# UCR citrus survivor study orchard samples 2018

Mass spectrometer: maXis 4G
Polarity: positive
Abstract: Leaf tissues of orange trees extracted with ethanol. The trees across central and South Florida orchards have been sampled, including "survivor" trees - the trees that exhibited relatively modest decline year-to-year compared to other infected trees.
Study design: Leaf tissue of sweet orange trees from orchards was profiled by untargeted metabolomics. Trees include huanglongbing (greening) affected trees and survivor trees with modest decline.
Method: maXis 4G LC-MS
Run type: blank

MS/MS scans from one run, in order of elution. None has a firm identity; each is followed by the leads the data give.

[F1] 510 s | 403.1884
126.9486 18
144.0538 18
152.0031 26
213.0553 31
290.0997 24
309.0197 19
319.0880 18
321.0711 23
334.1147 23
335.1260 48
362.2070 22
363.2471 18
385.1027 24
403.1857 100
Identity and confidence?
Best ion formula, uncertain: C24H28NaO4+. Some main peaks are unassigned, so the spectrum may be mixed.

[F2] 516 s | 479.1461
83.0857 5 C6H11+
123.1159 7 C9H15+
163.1454 7
206.0397 7
251.0682 100 C14H12NaO3+
251.1334 9
252.0383 8
252.0696 25
253.0805 5
269.0780 16 C14H14NaO4+
309.0719 6 C16H14NaO5+
373.8491 6
380.1181 6
459.2896 7
Which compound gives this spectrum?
Best ion formula, uncertain: C28H24NaO6+. A better scan would help confirm this. Confidence 0.78.

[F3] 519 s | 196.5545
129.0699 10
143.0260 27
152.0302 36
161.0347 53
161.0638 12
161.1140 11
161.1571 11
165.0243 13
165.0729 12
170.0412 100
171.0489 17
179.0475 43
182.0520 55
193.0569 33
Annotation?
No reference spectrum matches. Formula: undetermined.

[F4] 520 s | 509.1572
94.0677 2
139.0104 2
141.0084 2
224.9775 2
251.0686 41 C14H12NaO3+
252.0686 5
269.0730 7
270.0810 3
280.1408 2
281.0799 100 C17H13O4+
282.0807 19
283.0883 3
299.0917 11 C17H15O5+
507.2365 3
Annotation?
C29H26NaO7+; most likely C29H26O7 as [M+Na]+. No structure assigned. A better scan would help confirm this. Confidence 0.86.

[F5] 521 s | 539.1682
137.0586 3
232.9217 5
272.8998 3
280.1361 5
281.0787 100 C15H14NaO4+
282.0827 22
285.0384 3
299.0897 27
300.0949 8
311.1296 3
313.2659 3
315.1088 3
323.1151 4
450.1494 4
What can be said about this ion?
The ion is C30H28NaO8+. A better scan would help confirm this. Confidence 0.97.

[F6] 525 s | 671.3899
125.0600 8 C7H9O2+
213.0611 6 C7H9N4O4+
243.1753 13 C17H23O+
271.1003 6
273.8674 5
345.2417 33 C22H33O3+
349.1416 100
350.1433 23
373.6729 7
384.9082 6
411.1368 5
483.2071 6
579.2167 5
633.7338 6
Annotation?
Tentatively COc1ccc(C23CCC(CN(C(=O)C4CCC(OC(=O)N5CC(O)C5)CC4)c4nccc(-c5cnn(C(C)C)c5)n4)(CC2)CC3)cc1C or a related isomer (C38H50N6O5, [M+H]+). A better scan would help confirm this. Confidence 0.51.

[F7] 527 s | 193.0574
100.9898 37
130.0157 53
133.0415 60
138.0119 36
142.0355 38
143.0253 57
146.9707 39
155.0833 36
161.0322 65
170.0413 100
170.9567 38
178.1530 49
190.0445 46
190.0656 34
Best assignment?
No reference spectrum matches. Formula: undetermined. Losses from the precursor: CH4O to 161.0322.

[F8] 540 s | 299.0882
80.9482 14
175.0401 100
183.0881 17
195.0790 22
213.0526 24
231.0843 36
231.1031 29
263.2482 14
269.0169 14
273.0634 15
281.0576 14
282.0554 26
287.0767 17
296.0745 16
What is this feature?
Best ion formula, uncertain: C15H16NaO5+. A better scan would help confirm this. Some main peaks are unassigned, so the spectrum may be mixed.

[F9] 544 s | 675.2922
181.0826 5 C8H14NaO3+
239.9188 4
243.1648 6
315.1565 4 C17H24NaO4+
345.2420 15 C22H33O3+
346.2426 10
349.1411 100 C20H22NaO4+
350.1466 41
351.0933 4
351.1496 10
434.1513 4
454.8638 5
509.7502 4
552.3088 4
What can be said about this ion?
Best ion formula, uncertain: C40H44NaO8+. A better scan would help confirm this. Confidence 0.85.

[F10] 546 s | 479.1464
114.0118 5
170.0153 9
234.9389 8
243.1680 5
251.0689 100
252.0712 7
269.0513 6
269.0793 19
277.1082 6 C15H17O5+
299.0701 6 C20H11O3+
350.1506 5
378.0967 5
394.8866 6
405.2830 6
Which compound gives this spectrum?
The ion is C28H24NaO6+. A better scan would help confirm this. Confidence 0.97.

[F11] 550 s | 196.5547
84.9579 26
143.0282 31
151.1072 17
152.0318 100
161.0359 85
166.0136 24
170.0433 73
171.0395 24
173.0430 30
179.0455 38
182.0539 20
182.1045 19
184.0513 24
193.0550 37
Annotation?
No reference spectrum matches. Formula: undetermined.

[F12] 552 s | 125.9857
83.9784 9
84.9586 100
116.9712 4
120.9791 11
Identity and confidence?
Reads as inorganic or metal-containing ion. A better scan would help confirm this. Confidence 0.67.

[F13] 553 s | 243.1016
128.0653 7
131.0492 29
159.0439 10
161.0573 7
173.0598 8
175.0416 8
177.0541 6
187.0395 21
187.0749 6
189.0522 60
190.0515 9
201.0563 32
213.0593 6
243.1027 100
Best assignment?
The ion is C15H15O3+. A better scan would help confirm this.

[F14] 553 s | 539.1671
97.0647 4 C6H9O+
247.0455 4
262.9282 3
280.0576 3
280.1324 3
281.0792 100
282.0811 20
292.1740 4
299.0927 18 C17H15O5+
386.1076 3
425.1269 4
428.2033 4
498.9892 3
509.0167 4
Best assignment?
The ion is C30H28NaO8+. A better scan would help confirm this. Confidence 0.95.

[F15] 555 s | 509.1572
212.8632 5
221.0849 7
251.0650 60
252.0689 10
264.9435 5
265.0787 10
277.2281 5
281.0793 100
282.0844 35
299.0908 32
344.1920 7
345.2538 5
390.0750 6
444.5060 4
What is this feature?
Reads as metal adduct ion. Confidence 0.57.

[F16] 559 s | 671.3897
87.0430 15
125.0563 15
163.1488 23 C12H19+
334.9155 14
345.2381 37
346.2444 37 C15H32N5O4+
347.1487 16 C20H19N4O2+
349.1413 100
350.1500 57 C20H20N3O3+
351.1550 15
399.3120 16
422.8506 14
445.0414 16
497.3005 17
Which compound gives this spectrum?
Best ion formula, uncertain: C38H51N6O5+. A better scan would help confirm this. Confidence 0.67.

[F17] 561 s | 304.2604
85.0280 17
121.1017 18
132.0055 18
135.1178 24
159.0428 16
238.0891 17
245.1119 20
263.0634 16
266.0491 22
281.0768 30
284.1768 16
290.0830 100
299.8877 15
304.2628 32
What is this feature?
The ion is C18H35NNaO+. Another ion of the same compound would help confirm this. Some main peaks are unassigned, so the spectrum may be mixed.

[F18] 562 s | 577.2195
93.0719 10
243.1716 11 C15H24NaO+
253.1393 7
288.7704 7
321.1383 14
346.2425 9
349.1426 100
350.1432 38
401.1210 8
418.1290 6
424.0476 6
486.1898 6
542.1149 6
575.4951 10
Annotation?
C34H34NaO7+; most likely C34H34O7 as [M+Na]+. No structure assigned. A better scan would help confirm this. Confidence 0.88.
Candidates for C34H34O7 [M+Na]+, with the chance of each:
C=CC(C)(C)c1c2c3c(c4ccc(=O)oc14)OC(C)(C=Cc1c(OC)ccc4ccc(=O)oc14)CC3CC(C)(C)O2: 0.10
C=CC(C)(C)c1c2c3c(c4ccc(=O)oc14)OC(C)(C=Cc1cc4ccc(=O)oc4cc1OC)CC3CC(C)(C)O2 (in silico): 0.05
something else: 0.85

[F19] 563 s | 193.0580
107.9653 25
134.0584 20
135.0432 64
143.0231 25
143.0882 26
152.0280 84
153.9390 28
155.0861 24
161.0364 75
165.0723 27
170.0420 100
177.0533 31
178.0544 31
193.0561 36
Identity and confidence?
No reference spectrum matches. Formula: undetermined.

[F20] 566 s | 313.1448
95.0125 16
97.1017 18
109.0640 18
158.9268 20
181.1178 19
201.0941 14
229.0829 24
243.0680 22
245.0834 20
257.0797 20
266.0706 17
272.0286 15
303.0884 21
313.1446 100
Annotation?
Best ion formula, uncertain: C19H21O4+. A better scan would help confirm this. Some main peaks are unassigned, so the spectrum may be mixed.

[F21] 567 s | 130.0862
76.9258 7
84.0431 5
84.0817 19 C5H10N+
102.0905 6 C5H12NO+
119.9605 6
121.9641 5
130.0862 100 C6H12NO2+ precursor
Best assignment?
C6H12NO2+; most likely C6H11NO2 as [M+H]+. No structure assigned. Likely class: Carboxylic acids and derivatives. Confidence 0.85.
Candidates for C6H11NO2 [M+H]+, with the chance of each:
cycloleucine, NC1(C(=O)O)CCCC1: 0.45
something else: 0.55

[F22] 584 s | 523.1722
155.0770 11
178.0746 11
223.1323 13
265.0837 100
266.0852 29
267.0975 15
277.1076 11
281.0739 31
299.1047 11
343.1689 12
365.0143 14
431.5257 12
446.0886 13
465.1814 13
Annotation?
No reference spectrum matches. Formula candidates: C22H32N2NaO9S+ 0.12.

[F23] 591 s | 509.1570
105.0713 5
149.0633 8
184.9195 6
213.0540 7 C13H9O3+
239.0822 9
251.0682 82 C14H12NaO3+
252.0740 9
270.0779 6
281.0773 100 C15H14NaO4+
282.0844 19
299.0877 26 C15H16NaO5+
300.0914 10
507.2256 9
509.1547 7 C29H26NaO7+ precursor
Which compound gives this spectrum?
C29H26NaO7+; most likely C29H26O7 as [M+Na]+. No structure assigned. A better scan would help confirm this. Confidence 0.86.

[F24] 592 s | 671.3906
81.0314 18 C3H3N3+•
107.9667 12
125.0577 15
163.1492 14
211.0294 12
243.1794 13
244.0801 13 C8H12N4O5+•
259.0995 12 C18H13NO+•
345.2420 27 C22H33O3+
349.1427 100
350.1442 28
350.1935 15 C17H26N4O4+•
351.1456 16 C19H19N4O3+
351.1793 13 C17H25N3O5+•
Best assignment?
C38H51N6O5+; most likely C38H50N6O5 as [M+H]+. No structure assigned. A better scan would help confirm this. Confidence 0.76.

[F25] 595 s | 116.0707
92.9483 6
98.0605 8 C5H8NO+
116.0701 100 C5H10NO2+ precursor
Identity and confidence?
C5H10NO2+; most likely C5H9NO2 as [M+H]+. No structure assigned. A better scan would help confirm this. Confidence 0.73.

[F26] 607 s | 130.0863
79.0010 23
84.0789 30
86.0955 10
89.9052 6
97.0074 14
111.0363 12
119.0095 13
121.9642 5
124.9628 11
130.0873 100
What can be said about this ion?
C6H12NO2+; most likely C6H11NO2 as [M+H]+. No structure assigned.

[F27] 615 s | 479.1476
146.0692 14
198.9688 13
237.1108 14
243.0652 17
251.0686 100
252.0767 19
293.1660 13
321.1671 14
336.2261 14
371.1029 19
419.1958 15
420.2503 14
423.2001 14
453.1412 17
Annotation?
The ion is C28H24NaO6+. A better scan would help confirm this.

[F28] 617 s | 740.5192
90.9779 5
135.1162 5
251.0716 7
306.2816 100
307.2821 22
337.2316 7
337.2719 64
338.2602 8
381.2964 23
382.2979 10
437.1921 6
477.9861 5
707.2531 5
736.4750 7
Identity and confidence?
The ion is C41H75NO8P+. A better scan would help confirm this.

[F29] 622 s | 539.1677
136.0528 9
161.0183 10
256.2698 20
267.9951 10
280.1294 17
281.0803 100 C17H13O4+
282.0878 40 C17H14O4+•
282.2774 26
284.3068 10
299.0898 21
299.3463 12
361.0493 10
402.8724 12
471.2126 10
Identity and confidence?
Best ion formula, uncertain: C30H28NaO8+. Confidence 0.81.
